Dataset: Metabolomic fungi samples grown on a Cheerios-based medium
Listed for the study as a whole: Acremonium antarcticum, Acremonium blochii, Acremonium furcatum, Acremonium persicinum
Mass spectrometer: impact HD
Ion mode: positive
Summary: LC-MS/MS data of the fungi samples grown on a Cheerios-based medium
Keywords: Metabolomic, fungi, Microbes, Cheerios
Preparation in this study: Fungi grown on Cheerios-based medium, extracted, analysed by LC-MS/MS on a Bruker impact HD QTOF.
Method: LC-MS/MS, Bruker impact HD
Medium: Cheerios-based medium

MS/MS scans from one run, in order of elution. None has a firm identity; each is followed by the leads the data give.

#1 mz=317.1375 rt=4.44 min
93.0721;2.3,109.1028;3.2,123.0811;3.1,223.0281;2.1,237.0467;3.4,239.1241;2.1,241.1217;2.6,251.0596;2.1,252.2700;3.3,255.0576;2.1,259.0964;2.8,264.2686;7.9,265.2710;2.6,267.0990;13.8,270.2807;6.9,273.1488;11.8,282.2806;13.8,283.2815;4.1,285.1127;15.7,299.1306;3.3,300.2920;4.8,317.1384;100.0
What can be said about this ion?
Tentative composition C16H22NaO5+.

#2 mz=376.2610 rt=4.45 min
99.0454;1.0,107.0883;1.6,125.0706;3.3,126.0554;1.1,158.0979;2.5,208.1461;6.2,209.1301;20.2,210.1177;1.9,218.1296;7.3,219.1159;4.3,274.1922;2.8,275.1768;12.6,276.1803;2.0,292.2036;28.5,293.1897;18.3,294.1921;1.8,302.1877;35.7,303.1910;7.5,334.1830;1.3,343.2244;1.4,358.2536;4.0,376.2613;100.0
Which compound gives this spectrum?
[M+H]+ of C21H33N3O3; best candidate, uncertain: CC(C)(C)C(=O)Nc1cc(NC(=O)C(C)(C)C)cc(NC(=O)C(C)(C)C)c1. Class: Benzene and substituted derivatives. Estimated probability 0.70.
Structure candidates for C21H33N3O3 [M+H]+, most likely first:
CC(C)(C)C(=O)Nc1cc(NC(=O)C(C)(C)C)cc(NC(=O)C(C)(C)C)c1, p=0.70
something else, p=0.30
Peaks:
376.2613: C21H34N3O3+ precursor
302.1877: C17H24N3O2+ (loss of C4H10O)
293.1897: C16H25N2O3+ (loss of C5H9N)
292.2036: C16H26N3O2+ (loss of C5H8O)
275.1768: C16H23N2O2+
274.1922: C16H24N3O+
218.1296: C12H16N3O+
209.1301: C11H17N2O2+
208.1461: C11H18N3O+
158.0979: C11H12N+

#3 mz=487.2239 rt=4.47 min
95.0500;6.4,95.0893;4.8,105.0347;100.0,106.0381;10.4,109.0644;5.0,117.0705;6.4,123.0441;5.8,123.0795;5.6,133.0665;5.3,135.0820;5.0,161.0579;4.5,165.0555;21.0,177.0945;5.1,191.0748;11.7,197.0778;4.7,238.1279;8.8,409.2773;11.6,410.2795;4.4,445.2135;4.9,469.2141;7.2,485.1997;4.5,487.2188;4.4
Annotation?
Tentative composition C29H31N2O5+. Estimated probability 0.57.
Structure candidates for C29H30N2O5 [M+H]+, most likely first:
Chrysosporazine D, COc1cc(CC2CN(C(C)=O)C(Cc3ccccc3)CN2C(=O)c2ccccc2)cc2c1OCO2, p=0.10
Chrysosporazine U, COc1cc(CC2CN(C(=O)c3ccccc3)C(Cc3ccccc3)CN2C(C)=O)cc2c1OCO2, p=0.04
something else, p=0.86
Peaks:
469.2141: C29H29N2O4+ (loss of H2O)
445.2135: C27H29N2O4+ (loss of C2H2O)
191.0748: C14H9N+•
165.0555: C9H9O3+
161.0579: C5H9N2O4+
135.0820: C9H11O+
133.0665: C9H9O+
117.0705: C9H9+
105.0347: C7H5O+
95.0500: C6H7O+

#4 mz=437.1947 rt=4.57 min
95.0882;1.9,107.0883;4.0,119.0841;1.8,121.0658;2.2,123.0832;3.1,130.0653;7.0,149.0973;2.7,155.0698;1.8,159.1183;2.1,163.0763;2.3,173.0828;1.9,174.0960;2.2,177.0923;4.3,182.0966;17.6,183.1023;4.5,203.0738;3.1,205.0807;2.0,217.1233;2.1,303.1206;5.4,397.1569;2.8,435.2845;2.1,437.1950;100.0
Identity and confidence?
Tentative composition C24H30NaO6+. This scan alone may not settle the call.

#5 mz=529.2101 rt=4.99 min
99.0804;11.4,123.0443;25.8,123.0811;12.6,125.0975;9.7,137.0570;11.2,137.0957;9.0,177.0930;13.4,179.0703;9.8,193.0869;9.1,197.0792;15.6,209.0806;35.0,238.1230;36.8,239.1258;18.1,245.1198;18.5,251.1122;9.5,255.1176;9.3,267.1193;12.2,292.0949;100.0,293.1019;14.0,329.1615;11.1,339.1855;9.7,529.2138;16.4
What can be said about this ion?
Tentative composition C32H30N2NaO4+. This scan alone may not settle the call. Estimated probability 0.78.
Peaks:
529.2138: C32H30N2NaO4+ precursor
339.1855: C22H24N2Na+
267.1193: C21H15+
245.1198: C15H17O3+
238.1230: C14H17NNaO+
209.0806: C9H14NaO4+
197.0792: C8H14NaO4+
193.0869: C11H13O3+
177.0930: C11H13O2+
137.0957: C7H14NaO+
137.0570: C3H9N2O4+
125.0975: C8H13O+
123.0811: C8H11O+
99.0804: C6H11O+

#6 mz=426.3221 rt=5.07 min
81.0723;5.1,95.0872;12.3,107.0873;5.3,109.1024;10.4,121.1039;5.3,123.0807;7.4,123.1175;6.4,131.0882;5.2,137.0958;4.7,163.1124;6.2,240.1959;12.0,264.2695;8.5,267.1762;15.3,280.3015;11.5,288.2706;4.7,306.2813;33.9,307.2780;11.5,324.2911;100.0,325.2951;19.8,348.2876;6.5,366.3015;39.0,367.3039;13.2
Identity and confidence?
Likely formula C24H43NO5 ([M+H]+, ion C24H44NO5+). Estimated probability 0.79.
Structure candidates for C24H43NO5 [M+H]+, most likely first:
N,O,O-Triacetylsphingosine, CCCCCCCCCCCCCC=CC(OC(C)=O)C(COC(C)=O)NC(C)=O, p=0.38
something else, p=0.62
Peaks:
366.3015: C22H40NO3+ (loss of C2H4O2)
324.2911: C20H38NO2+
306.2813: C20H36NO+
288.2706: C20H34N+
280.3015: C19H38N+
264.2695: C18H34N+
163.1124: C11H15O+
123.1175: C9H15+
123.0807: C8H11O+
109.1024: C8H13+
107.0873: C8H11+
95.0872: C7H11+

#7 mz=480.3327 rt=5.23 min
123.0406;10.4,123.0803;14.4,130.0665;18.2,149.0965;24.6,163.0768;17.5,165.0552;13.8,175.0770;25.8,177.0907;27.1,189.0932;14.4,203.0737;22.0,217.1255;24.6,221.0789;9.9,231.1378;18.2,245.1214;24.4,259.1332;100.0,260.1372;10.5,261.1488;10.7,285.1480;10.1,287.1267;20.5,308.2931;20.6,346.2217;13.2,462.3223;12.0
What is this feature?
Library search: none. No confident formula. Mass differences fit H2O to 462.3223. By mass alone: 130.0665 C9H8N+. Possible markers: 130.0665 (indole methylene).

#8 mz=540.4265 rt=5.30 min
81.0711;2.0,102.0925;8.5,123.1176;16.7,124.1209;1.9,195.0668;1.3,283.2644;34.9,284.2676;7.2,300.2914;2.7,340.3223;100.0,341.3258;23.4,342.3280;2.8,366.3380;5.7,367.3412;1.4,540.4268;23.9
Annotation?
Likely formula C31H57NO6 ([M+H]+, ion C31H58NO6+). Class: Fatty Acyls. Estimated probability 0.81.
Structure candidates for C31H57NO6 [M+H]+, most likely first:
CCCCCCCCCCCCCCCC(=O)OCCN1C(C)(C)CC(OC(=O)CCC(=O)O)CC1(C)C (in silico), p=0.23
something else, p=0.77
Peaks:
540.4268: C31H58NO6+ precursor
366.3380: C23H44NO2+
340.3223: C21H42NO2+
283.2644: C18H35O2+
123.1176: C9H15+
102.0925: C5H12NO+

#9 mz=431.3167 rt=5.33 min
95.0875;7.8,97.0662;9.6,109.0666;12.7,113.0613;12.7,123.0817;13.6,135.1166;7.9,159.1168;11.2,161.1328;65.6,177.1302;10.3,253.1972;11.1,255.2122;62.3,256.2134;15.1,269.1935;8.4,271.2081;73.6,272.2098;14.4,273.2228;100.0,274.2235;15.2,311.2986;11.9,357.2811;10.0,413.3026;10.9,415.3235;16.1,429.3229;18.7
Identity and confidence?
Likely formula C27H42O4 ([M+H]+, ion C27H43O4+). Class: Steroids and steroid derivatives. Estimated probability 0.88.
Peaks:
357.2811: C24H37O2+ (loss of C3H6O2)
273.2228: C19H29O+
271.2081: C19H27O+
255.2122: C19H27+
253.1972: C19H25+
161.1328: C12H17+
123.0817: C8H11O+
113.0613: C6H9O2+
109.0666: C7H9O+
97.0662: C6H9O+

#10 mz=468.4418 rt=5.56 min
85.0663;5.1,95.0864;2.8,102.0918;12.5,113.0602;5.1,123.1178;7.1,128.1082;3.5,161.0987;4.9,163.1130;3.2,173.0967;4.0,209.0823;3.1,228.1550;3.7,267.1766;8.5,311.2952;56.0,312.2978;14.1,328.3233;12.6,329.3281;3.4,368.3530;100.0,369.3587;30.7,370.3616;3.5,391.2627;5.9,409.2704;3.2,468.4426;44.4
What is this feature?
Tentative composition C29H58NO3+. This scan alone may not settle the call.

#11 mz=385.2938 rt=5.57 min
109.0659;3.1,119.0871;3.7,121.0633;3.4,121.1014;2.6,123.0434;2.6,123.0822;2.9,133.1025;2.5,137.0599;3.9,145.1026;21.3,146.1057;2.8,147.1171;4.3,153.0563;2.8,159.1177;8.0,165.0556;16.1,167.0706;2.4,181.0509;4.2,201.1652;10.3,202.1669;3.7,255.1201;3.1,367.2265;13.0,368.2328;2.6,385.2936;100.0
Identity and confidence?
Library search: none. No confident formula. By mass alone: 159.1177 C12H15+, 153.0563 C8H9O3+, 145.1026 C11H13+, 133.1025 C10H13+, 121.1014 C9H13+, 119.0871 C9H11+, 109.0659 C7H9O+.

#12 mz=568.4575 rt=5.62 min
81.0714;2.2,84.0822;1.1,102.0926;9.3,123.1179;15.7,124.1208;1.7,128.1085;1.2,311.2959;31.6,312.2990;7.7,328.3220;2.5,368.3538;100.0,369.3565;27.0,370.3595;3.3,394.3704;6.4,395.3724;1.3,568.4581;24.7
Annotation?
Likely formula C33H61NO6 ([M+H]+, ion C33H62NO6+). Estimated probability 0.85.
Structure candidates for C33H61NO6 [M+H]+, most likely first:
CCCCCCCCCCCCCCCCCC(=O)OCCN1C(C)(C)CC(OC(=O)CCC(=O)O)CC1(C)C (in silico), p=0.21
something else, p=0.79
Peaks:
568.4581: C33H62NO6+ precursor
394.3704: C25H48NO2+
368.3538: C23H46NO2+
311.2959: C20H39O2+
123.1179: C9H15+
102.0926: C5H12NO+

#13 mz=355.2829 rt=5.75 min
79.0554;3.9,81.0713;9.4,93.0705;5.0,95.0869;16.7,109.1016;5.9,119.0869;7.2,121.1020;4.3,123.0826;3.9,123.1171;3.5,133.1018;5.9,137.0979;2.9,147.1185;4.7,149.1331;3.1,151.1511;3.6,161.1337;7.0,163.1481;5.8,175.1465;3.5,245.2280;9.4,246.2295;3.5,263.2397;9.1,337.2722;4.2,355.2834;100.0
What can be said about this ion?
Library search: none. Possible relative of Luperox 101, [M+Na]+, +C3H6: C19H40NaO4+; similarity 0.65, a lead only. Ranked ion formulas (unconfirmed): C19H40NaO4+ (score 0.16, explains 83%). Mass differences fit H2O to 337.2722. By mass alone: 149.1331 C11H17+, 147.1185 C11H15+, 137.0979 C9H13O+, 133.1018 C10H13+, 123.1171 C9H15+, 121.1020 C9H13+, 119.0869 C9H11+, 109.1016 C8H13+, 95.0869 C7H11+, 93.0705 C7H9+, 81.0713 C6H9+, 79.0554 C6H7+.

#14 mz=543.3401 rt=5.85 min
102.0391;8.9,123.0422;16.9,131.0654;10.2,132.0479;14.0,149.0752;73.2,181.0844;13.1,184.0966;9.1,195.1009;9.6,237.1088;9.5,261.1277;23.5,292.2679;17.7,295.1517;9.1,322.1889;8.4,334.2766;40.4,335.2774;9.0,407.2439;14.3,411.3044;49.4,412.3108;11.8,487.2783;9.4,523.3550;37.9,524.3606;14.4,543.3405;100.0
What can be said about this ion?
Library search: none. No confident formula. Mass differences fit C4H8 to 487.2783.

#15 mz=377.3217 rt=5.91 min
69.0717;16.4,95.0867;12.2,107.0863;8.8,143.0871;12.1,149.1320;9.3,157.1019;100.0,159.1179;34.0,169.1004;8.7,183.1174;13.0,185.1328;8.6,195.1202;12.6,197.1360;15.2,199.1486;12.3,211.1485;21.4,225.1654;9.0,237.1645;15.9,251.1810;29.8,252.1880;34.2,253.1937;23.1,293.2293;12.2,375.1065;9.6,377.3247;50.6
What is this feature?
Tentative composition C28H41+. Estimated probability 0.75.
Peaks:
377.3247: C28H41+ precursor
293.2293: C22H29+ (loss of C6H12)
252.1880: C19H24+•
251.1810: C19H23+
237.1645: C18H21+
225.1654: C17H21+
199.1486: C15H19+
183.1174: C14H15+
159.1179: C12H15+
157.1019: C12H13+
143.0871: C11H11+
107.0863: C8H11+
95.0867: C7H11+

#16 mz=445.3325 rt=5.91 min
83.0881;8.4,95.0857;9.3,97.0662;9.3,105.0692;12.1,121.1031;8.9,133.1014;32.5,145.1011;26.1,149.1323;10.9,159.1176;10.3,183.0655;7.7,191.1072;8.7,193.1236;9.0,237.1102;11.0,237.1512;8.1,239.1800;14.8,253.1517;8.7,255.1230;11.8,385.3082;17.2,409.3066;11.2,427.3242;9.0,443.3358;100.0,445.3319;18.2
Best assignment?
Tentative composition C28H45O4+. This scan alone may not settle the call.

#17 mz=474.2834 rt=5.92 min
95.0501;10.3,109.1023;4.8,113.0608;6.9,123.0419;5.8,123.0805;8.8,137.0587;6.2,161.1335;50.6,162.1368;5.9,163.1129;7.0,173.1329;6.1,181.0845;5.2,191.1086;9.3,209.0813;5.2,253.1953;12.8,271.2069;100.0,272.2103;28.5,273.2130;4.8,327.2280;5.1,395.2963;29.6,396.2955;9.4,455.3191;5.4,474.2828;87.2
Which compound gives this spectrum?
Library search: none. No confident formula. By mass alone: 163.1129 C11H15O+, 161.1335 C12H17+, 113.0608 C6H9O2+, 95.0501 C6H7O+.

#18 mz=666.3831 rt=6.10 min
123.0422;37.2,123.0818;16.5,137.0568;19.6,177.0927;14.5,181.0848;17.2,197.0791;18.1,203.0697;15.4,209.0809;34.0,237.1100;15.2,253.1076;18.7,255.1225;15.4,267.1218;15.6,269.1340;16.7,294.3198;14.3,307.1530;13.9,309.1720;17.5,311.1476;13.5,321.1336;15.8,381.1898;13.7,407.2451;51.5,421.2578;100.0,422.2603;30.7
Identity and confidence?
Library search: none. No confident formula. By mass alone: 123.0818 C8H11O+.

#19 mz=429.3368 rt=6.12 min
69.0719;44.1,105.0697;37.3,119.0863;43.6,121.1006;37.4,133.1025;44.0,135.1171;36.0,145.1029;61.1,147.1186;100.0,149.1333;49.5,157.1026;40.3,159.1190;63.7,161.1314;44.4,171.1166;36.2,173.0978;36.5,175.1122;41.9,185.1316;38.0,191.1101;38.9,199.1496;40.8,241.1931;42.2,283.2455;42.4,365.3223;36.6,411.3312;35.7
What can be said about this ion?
Likely formula C28H44O3 ([M+H]+, ion C28H45O3+). Class: Steroids and steroid derivatives. Estimated probability 0.74.
Peaks:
365.3223: C27H41+ (loss of CH2O2 + H2O)
283.2455: C21H31+
199.1496: C15H19+
175.1122: C12H15O+
173.0978: C12H13O+
159.1190: C12H15+
157.1026: C12H13+
149.1333: C11H17+
147.1186: C11H15+
145.1029: C11H13+
135.1171: C10H15+
133.1025: C10H13+
119.0863: C9H11+
105.0697: C8H9+

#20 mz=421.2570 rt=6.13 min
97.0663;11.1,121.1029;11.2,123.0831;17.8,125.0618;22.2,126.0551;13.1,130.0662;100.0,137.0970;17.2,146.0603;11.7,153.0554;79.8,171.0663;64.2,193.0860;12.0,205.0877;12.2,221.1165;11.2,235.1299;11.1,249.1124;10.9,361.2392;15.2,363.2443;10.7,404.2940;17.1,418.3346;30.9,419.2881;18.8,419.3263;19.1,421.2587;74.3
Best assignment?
Tentative composition C22H38NaO6+. This scan alone may not settle the call.

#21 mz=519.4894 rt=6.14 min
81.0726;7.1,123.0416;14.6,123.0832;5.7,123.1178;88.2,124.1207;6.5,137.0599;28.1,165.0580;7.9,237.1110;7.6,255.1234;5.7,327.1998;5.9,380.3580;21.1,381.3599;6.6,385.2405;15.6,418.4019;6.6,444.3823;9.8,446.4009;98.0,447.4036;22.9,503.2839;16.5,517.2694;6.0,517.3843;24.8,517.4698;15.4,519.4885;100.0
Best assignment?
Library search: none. Ranked ion formulas (unconfirmed): C33H63N2O2+ (score 0.09, explains 27%). By mass alone: 123.1178 C9H15+.

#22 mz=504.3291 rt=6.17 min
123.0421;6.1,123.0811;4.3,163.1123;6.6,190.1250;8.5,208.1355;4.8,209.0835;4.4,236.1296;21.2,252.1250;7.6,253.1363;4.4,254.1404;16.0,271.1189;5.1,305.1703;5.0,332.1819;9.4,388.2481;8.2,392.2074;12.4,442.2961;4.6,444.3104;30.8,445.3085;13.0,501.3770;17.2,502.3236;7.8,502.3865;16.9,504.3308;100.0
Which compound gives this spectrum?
Tentative composition C27H47NNaO6+. Estimated probability 0.54.
Peaks:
504.3308: C27H47NNaO6+ precursor
444.3104: C25H43NNaO4+ (loss of C2H4O2)
442.2961: C25H41NNaO4+ (loss of C2H6O2)
392.2074: C19H31NNaO6+
388.2481: C21H35NNaO4+
271.1189: C13H19O6+
254.1404: C13H20NO4+
252.1250: C13H18NO4+
236.1296: C13H18NO3+
209.0835: C11H13O4+
208.1355: C12H18NO2+
190.1250: C12H16NO+
163.1123: C11H15O+
123.0811: C8H11O+
